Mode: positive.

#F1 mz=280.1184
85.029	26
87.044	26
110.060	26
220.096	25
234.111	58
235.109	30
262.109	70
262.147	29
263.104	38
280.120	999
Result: Mass differences fit C2H4O2 to 220.096. Low-mass fragments fit 110.060 C6H8NO+, 87.044 C4H7O2+, 85.029 C4H5O2+. No confident formula. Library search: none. RT = 0.9 min

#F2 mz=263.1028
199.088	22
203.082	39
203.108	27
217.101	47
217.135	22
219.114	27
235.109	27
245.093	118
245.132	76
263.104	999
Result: Tentative composition C13H15N2O4+. RT = 1.6 min

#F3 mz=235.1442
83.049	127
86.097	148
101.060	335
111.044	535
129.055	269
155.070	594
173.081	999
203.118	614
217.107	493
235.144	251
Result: Composition C13H19N2O2+; not identified further. This scan alone may not settle the call. Much of the strong signal is not assigned to this ion. RT = 3.6 min

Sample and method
Source given for the study: environmental samples
Mass spectrometer: Q Exactive
Study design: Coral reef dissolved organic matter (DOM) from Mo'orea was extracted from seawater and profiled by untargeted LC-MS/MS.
Material: seawater DOM (PPL extract)
Method: Q Exactive LC-MS/MS, PPL extract
Setting: coral reef, Mo'orea
Dataset: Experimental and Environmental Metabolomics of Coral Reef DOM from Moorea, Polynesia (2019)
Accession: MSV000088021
